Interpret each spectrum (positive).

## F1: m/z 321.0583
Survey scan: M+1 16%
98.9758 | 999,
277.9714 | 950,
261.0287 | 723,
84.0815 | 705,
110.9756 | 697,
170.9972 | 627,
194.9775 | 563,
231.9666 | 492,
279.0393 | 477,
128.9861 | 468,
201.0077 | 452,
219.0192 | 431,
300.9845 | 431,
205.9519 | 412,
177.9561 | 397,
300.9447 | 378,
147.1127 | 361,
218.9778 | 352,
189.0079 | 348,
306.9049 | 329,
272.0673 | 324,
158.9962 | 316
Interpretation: Likely inorganic or metal-containing ion. RT = 104 s Energy setting: 40.

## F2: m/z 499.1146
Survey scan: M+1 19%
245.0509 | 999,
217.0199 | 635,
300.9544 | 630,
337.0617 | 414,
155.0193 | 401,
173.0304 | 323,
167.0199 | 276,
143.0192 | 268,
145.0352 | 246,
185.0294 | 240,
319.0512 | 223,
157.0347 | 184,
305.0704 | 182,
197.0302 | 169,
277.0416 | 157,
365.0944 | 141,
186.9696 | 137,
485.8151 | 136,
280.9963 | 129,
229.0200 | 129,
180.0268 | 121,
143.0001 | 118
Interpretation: Losses from the precursor: C6H10O5 to 337.0617, C6H12O6 to 319.0512. Ranked ion formulas (unconfirmed): C22H24N2NaO8S+ (score 0.12, explains 96%). RT = 101 s Energy setting: 40.

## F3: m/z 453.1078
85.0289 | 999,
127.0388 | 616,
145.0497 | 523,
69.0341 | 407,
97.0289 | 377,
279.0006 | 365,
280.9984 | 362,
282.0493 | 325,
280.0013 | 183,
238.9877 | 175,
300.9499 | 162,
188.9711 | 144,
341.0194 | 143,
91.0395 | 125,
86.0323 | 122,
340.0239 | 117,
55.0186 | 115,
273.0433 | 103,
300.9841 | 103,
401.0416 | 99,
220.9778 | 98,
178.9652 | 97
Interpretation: Small ions: 97.0289 C5H5O2+, 91.0395 C3H7O3+, 85.0289 C4H5O2+, 69.0341 C4H5O+, 55.0186 C3H3O+. Ranked ion formulas (unconfirmed): C18H21N4O8S+ (score 0.35, explains 86%). The spectrum may be mixed. RT = 107 s Energy setting: 40.

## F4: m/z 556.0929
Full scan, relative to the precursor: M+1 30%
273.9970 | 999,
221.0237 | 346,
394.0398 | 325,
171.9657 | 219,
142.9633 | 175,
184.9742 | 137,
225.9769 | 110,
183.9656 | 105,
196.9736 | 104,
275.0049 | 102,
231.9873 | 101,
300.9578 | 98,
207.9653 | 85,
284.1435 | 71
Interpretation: Losses from the precursor: C6H10O5 to 394.0398, C12H20O10 to 231.9873. RT = 103 s Energy setting: 40.

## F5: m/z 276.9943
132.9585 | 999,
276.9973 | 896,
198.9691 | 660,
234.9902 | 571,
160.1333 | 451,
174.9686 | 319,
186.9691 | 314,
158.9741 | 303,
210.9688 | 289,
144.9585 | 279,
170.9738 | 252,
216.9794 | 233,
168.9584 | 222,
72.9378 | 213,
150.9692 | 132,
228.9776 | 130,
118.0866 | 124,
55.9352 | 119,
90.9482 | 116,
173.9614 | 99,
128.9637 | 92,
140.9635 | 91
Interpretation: Likely inorganic or metal-containing ion. The spectrum may be mixed. RT = 94 s Energy setting: 40.

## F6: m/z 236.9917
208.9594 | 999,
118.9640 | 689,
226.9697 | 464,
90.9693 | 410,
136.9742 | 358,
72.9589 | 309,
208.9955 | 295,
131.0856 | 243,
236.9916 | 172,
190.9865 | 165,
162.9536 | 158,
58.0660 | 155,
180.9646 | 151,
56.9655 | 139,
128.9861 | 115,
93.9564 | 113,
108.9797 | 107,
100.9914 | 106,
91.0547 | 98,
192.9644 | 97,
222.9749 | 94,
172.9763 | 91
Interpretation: Likely inorganic or metal-containing ion. The spectrum may be mixed. RT = 104 s Energy setting: 40.

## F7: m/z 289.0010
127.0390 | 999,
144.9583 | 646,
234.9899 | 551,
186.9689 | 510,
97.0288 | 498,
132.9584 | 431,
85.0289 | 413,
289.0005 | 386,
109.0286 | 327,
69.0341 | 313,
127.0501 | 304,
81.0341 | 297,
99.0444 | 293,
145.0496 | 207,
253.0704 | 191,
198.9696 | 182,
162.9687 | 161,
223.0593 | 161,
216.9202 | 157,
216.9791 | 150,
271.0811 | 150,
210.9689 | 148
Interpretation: Small ions: 109.0286 C6H5O2+, 99.0444 C5H7O2+, 97.0288 C5H5O2+, 85.0289 C4H5O2+, 81.0341 C5H5O+, 69.0341 C4H5O+. The spectrum may be mixed. RT = 92 s Energy setting: 40.

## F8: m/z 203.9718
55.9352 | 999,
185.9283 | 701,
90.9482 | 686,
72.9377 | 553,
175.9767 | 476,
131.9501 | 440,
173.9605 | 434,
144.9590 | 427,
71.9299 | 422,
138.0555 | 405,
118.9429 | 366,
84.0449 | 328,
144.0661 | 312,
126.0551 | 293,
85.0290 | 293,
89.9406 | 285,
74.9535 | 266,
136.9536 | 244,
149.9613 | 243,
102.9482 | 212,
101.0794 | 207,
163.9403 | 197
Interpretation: Likely inorganic or metal-containing ion. The spectrum may be mixed. RT = 108 s Energy setting: 40.

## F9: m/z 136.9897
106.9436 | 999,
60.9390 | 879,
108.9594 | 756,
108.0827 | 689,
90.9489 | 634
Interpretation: Likely inorganic or metal-containing ion. The spectrum may be mixed. RT = 102 s Energy setting: 40.

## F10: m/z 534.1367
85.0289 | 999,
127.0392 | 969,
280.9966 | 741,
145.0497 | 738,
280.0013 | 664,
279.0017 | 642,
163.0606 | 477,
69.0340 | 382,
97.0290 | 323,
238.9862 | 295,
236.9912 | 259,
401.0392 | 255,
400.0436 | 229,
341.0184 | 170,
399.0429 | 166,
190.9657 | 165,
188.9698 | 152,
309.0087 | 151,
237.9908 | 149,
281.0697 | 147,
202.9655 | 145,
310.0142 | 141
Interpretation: Small ions: 127.0392 C6H7O3+, 97.0290 C5H5O2+, 85.0289 C4H5O2+, 69.0340 C4H5O+. Ranked ion formulas (unconfirmed): C24H28N3O7S2+ (score 0.19, explains 100%). The spectrum may be mixed. RT = 103 s Energy setting: 40.

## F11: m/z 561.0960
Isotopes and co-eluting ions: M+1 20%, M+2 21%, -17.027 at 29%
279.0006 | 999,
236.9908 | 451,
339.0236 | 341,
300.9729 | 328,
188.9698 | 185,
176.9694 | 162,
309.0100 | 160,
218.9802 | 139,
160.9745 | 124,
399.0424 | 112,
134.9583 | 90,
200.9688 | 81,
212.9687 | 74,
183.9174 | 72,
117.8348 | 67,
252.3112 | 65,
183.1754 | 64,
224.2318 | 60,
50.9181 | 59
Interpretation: Losses from the precursor: C6H10O5 to 399.0424, C12H20O10 to 236.9908. RT = 110 s Energy setting: 40.

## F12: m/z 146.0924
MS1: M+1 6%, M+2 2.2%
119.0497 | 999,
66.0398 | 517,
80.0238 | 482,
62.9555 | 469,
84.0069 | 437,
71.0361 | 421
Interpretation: Ion formula probably C5H12N3O2+. Some main peaks are unassigned, so the spectrum may be mixed. RT = 95 s Energy setting: 40.

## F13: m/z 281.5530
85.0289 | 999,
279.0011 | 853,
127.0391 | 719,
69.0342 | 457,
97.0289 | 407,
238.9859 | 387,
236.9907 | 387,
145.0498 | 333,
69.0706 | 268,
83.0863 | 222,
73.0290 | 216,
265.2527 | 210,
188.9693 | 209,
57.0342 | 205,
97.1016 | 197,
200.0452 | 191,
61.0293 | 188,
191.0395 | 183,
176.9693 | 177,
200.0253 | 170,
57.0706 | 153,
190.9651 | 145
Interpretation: Small ions: 73.0290 C3H5O2+, 69.0706 C5H9+, 69.0342 C4H5O+, 61.0293 C2H5O2+, 57.0706 C4H9+, 57.0342 C3H5O+. The spectrum may be mixed. RT = 100 s Energy setting: 40.

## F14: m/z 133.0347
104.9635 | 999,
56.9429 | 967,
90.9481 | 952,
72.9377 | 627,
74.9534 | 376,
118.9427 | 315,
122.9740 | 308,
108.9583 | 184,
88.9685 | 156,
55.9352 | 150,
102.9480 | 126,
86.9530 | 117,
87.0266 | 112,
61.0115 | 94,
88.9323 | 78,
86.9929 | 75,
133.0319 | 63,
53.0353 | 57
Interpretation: Likely inorganic or metal-containing ion. The spectrum may be mixed. RT = 107 s Energy setting: 40.

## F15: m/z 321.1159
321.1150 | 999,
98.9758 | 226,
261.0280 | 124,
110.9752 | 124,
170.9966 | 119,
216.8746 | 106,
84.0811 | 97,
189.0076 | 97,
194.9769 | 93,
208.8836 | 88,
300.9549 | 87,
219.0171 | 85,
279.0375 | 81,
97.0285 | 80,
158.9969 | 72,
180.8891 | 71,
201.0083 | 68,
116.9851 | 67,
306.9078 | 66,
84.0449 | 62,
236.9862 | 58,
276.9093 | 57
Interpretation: Small ions: 84.0811 C5H10N+, 84.0449 C4H6NO+. RT = 109 s Energy setting: 40.

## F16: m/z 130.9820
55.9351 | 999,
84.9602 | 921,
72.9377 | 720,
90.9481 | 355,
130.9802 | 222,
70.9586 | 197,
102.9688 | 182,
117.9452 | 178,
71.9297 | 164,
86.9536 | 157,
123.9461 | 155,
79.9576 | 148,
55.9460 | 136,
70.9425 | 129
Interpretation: Likely inorganic or metal-containing ion. The spectrum may be mixed. RT = 100 s Energy setting: 40.

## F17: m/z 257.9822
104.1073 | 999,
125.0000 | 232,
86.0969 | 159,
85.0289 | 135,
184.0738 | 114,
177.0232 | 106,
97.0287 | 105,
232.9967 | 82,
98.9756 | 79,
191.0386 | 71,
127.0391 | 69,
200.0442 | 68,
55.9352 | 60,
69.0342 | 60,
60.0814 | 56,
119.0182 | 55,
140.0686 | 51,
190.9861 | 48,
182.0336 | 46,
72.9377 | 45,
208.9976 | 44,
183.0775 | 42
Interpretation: Unknown. The spectrum may be mixed. RT = 104 s Energy setting: 40.

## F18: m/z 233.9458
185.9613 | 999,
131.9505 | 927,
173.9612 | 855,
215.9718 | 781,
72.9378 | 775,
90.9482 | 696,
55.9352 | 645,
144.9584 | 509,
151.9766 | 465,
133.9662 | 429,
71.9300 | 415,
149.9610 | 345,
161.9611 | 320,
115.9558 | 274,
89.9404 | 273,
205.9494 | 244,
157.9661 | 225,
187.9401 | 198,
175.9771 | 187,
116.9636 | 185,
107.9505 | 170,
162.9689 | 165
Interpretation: Likely inorganic or metal-containing ion. The spectrum may be mixed. RT = 95 s Energy setting: 40.

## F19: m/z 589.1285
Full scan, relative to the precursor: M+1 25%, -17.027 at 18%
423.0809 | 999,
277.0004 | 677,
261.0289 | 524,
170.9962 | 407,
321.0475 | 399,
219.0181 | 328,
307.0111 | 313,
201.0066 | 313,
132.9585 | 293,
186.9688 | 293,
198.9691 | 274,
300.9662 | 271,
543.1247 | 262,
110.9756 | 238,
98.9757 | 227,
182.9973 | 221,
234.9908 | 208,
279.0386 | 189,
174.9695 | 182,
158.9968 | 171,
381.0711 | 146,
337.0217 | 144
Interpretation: Losses from the precursor: CH2O2 to 543.1247. RT = 96 s Energy setting: 40.

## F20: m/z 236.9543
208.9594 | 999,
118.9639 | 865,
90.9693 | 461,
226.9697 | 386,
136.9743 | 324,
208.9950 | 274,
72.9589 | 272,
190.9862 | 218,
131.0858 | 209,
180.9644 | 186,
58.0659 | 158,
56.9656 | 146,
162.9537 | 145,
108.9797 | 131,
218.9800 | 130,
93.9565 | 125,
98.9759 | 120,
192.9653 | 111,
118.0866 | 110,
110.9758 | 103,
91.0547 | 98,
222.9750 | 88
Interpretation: Likely inorganic or metal-containing ion. The spectrum may be mixed. RT = 99 s Energy setting: 40.

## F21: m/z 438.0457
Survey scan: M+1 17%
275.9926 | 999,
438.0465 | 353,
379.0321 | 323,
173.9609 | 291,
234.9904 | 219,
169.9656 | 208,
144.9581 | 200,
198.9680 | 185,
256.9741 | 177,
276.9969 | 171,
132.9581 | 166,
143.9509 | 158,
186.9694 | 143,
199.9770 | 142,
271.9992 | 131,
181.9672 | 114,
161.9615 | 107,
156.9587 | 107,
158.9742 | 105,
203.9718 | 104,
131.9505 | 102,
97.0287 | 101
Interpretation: Likely inorganic or metal-containing ion. RT = 92 s Energy setting: 40.

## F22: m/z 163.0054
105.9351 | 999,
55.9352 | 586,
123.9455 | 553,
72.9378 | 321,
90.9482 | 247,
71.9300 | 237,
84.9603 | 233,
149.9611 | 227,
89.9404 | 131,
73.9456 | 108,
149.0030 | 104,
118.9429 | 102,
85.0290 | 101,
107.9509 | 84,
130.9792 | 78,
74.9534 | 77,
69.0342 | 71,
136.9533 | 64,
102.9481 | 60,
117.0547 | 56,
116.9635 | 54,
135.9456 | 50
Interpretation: Likely inorganic or metal-containing ion. The spectrum may be mixed. RT = 102 s Energy setting: 40.

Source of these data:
Organism or sample type: Triticum aestivum
Mass spectrometer: Thermo Q Exactive HF-X Orbitrap
Material: grain
Method: positive polarity, C18
Extract: 80% methanol
Strain: Zhengmai 7698
This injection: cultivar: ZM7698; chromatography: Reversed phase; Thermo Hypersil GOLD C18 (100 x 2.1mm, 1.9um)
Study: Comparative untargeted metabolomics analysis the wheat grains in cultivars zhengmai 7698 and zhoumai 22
